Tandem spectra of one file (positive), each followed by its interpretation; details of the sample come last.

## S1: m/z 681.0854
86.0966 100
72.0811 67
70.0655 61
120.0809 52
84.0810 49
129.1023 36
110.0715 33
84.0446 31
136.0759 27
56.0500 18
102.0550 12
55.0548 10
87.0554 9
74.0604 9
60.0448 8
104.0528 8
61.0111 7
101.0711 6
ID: Tentative formulas, best first: C18H25N4O24+ (92% of fragment height). The first would be C18H24N4O24 as [M+H]+. Under C18H25N4O24+: fragments: 136.0759 C8H10NO+, 120.0809 C8H10N+, 110.0715 C5H8N3+, 102.0550 C4H8NO2+, 101.0711 C4H9N2O+, 87.0554 C3H7N2O+, 86.0966 C5H12N+, 84.0810 C5H10N+, 84.0446 C4H6NO+, 74.0604 C3H8NO+, 72.0811 C4H10N+, 70.0655 C4H8N+, 60.0448 C2H6NO+, 56.0500 C3H6N+, 55.0548 C4H7+. Eluted at 293 s.

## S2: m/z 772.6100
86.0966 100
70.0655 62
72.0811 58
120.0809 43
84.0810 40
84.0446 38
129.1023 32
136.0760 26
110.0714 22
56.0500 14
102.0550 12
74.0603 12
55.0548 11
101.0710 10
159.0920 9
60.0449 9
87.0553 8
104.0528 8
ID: Low-mass fragments fit 159.0920 C10H11N2+, 136.0760 C8H10NO+, 120.0809 C8H10N+, 110.0714 C5H8N3+, 102.0550 C4H8NO2+, 101.0710 C4H9N2O+, 87.0553 C3H7N2O+, 86.0966 C5H12N+, 84.0810 C5H10N+, 84.0446 C4H6NO+, 74.0603 C3H8NO+, 72.0811 C4H10N+, 70.0655 C4H8N+, 60.0449 C2H6NO+, 56.0500 C3H6N+, 55.0548 C4H7+. Eluted at 300 s.

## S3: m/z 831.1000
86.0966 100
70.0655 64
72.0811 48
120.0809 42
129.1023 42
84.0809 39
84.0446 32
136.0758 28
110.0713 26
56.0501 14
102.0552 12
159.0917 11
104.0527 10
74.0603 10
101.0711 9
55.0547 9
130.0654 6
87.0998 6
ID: Low-mass fragments fit 159.0917 C10H11N2+, 136.0758 C8H10NO+, 130.0654 C9H8N+, 120.0809 C8H10N+, 110.0713 C5H8N3+, 102.0552 C4H8NO2+, 101.0711 C4H9N2O+, 86.0966 C5H12N+, 84.0809 C5H10N+, 84.0446 C4H6NO+, 74.0603 C3H8NO+, 72.0811 C4H10N+, 70.0655 C4H8N+, 56.0501 C3H6N+, 55.0547 C4H7+. Eluted at 327 s.

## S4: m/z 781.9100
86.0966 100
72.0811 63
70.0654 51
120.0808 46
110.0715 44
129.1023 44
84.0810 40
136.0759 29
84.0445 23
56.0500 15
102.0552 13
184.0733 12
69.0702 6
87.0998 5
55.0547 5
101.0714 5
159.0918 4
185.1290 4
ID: Low-mass fragments fit 136.0759 C8H10NO+, 120.0808 C8H10N+, 110.0715 C5H8N3+, 102.0552 C4H8NO2+, 86.0966 C5H12N+, 84.0810 C5H10N+, 84.0445 C4H6NO+, 72.0811 C4H10N+, 70.0654 C4H8N+, 69.0702 C5H9+, 56.0500 C3H6N+, 55.0547 C4H7+. Eluted at 368 s.

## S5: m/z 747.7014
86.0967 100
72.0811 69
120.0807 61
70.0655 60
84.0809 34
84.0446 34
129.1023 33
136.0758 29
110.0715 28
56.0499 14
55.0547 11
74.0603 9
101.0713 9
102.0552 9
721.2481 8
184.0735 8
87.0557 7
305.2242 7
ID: Low-mass fragments fit 136.0758 C8H10NO+, 120.0807 C8H10N+, 110.0715 C5H8N3+, 102.0552 C4H8NO2+, 101.0713 C4H9N2O+, 87.0557 C3H7N2O+, 86.0967 C5H12N+, 84.0809 C5H10N+, 84.0446 C4H6NO+, 74.0603 C3H8NO+, 72.0811 C4H10N+, 70.0655 C4H8N+, 56.0499 C3H6N+, 55.0547 C4H7+. Eluted at 379 s.

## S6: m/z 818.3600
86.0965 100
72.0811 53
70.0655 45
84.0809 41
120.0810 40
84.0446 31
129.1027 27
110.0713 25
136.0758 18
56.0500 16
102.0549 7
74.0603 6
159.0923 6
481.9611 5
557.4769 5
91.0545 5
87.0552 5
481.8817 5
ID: Low-mass fragments fit 159.0923 C10H11N2+, 136.0758 C8H10NO+, 120.0810 C8H10N+, 110.0713 C5H8N3+, 102.0549 C4H8NO2+, 91.0545 C7H7+, 86.0965 C5H12N+, 84.0809 C5H10N+, 84.0446 C4H6NO+, 74.0603 C3H8NO+, 72.0811 C4H10N+, 70.0655 C4H8N+, 56.0500 C3H6N+. Eluted at 387 s.

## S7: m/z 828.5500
86.0965 100 C5H12N+
72.0812 49 C4H10N+
70.0655 46 C4H8N+
129.1020 41
84.0809 34 C5H10N+
84.0446 34 C4H6NO+
120.0809 29 C8H10N+
136.0757 24 C8H10NO+
110.0715 19
146.9817 10 C2H5NaO4P+
56.0499 10 C3H6N+
74.0603 9 C3H8NO+
543.9429 7
779.0603 6
55.0548 6 C4H7+
91.0551 5 C7H7+
383.3538 5 C24H47O3+
75.0647 4
ID: Best ion formula, uncertain: C46H80NNaO8P+. Another ion of the same compound would help confirm this. Eluted at 396 s.

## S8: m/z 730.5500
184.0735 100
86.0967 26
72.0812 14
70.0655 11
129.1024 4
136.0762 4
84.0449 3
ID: Low-mass fragments fit 86.0967 C5H12N+, 72.0812 C4H10N+, 70.0655 C4H8N+. Eluted at 421 s.

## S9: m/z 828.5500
86.0967 100 C5H12N+
146.9818 48 C2H5NaO4P+
70.0656 31 C4H8N+
645.4836 28
136.0755 26 C8H10NO+
120.0811 16 C8H10N+
129.1026 16
72.0813 16 C4H10N+
84.0810 9 C5H10N+
84.0447 9 C4H6NO+
729.2943 8
ID: Likely formula C46H80NO8P ([M+Na]+, ion C46H80NNaO8P+). Class: Glycerophospholipids. Eluted at 430 s.

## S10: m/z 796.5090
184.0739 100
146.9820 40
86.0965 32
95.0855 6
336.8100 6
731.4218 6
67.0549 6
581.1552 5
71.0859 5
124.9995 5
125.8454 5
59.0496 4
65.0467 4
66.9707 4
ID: Low-mass fragments fit 95.0855 C7H11+, 86.0965 C5H12N+, 71.0859 C5H11+, 67.0549 C5H7+. Eluted at 520 s.

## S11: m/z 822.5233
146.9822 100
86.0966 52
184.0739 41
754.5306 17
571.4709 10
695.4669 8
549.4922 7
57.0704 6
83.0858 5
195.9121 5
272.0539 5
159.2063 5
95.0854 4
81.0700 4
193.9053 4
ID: Low-mass fragments fit 86.0966 C5H12N+, 83.0858 C6H11+, 57.0704 C4H9+. Eluted at 530 s.

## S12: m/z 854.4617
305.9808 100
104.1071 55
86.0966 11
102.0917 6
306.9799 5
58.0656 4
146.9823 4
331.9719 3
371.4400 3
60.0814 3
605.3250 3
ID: Low-mass fragments fit 104.1071 C5H14NO+, 102.0917 C5H12NO+, 86.0966 C5H12N+. Eluted at 534 s.

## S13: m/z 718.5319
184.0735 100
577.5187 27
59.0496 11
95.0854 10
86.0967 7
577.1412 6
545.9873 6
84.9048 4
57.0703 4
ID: Low-mass fragments fit 95.0854 C7H11+, 86.0967 C5H12N+, 59.0496 C3H7O+. Eluted at 544 s.

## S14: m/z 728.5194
146.9820 100 C2H5NaO4P+
86.0966 38 C5H12N+
545.4545 17 C33H62NaO4+
57.0705 14 C4H9+
95.0854 13 C7H11+
81.0701 9 C6H9+
728.5149 8 C38H76NNaO8P+ precursor
71.0859 8 C5H11+
69.0702 7 C5H9+
669.4460 5 C35H67NaO8P+ loss of C3H9N
109.1010 4 C8H13+
85.1013 4 C6H13+
523.4738 4 C33H63O4+
363.2893 3
ID: Likely formula C38H76NO8P ([M+Na]+, ion C38H76NNaO8P+). Eluted at 545 s.

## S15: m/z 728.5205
146.9819 100 C2H5NaO4P+
86.0967 22 C5H12N+
545.4555 13
669.4530 9
416.9943 7
71.0858 7 C5H11+
95.0862 7 C7H11+
253.0979 6 C11H19NaO3P+
57.0703 6 C4H9+
ID: Likely formula C38H76NO8P ([M+Na]+, ion C38H76NNaO8P+). Class: Glycerophospholipids. Eluted at 705 s.

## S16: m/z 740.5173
164.0085 100 C2H8NNaO4P+
120.9662 91
95.0857 21 C7H11+
599.5065 13
81.0704 11 C6H9+
71.0859 8 C5H11+
577.5200 8
216.9230 7
227.1511 7
453.5445 6
67.0544 6 C5H7+
241.0229 6 C8H11NaO5P+
83.0857 6 C6H11+
57.0704 5 C4H9+
ID: Likely formula C39H76NO8P ([M+Na]+, ion C39H76NNaO8P+). Class: Glycerophospholipids. Eluted at 706 s.

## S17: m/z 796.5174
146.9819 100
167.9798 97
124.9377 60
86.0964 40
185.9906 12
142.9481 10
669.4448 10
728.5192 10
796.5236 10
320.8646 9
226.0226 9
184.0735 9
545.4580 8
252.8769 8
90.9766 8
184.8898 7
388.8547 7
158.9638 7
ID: Low-mass fragments fit 86.0964 C5H12N+. Eluted at 706 s.

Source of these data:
Source: Mus musculus
Mass spectrometer: Q Exactive
Extract: methanol-water (1:1)
Method: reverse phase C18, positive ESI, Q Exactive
Title: ABX 3D Mouse Plates 1-16
Accession: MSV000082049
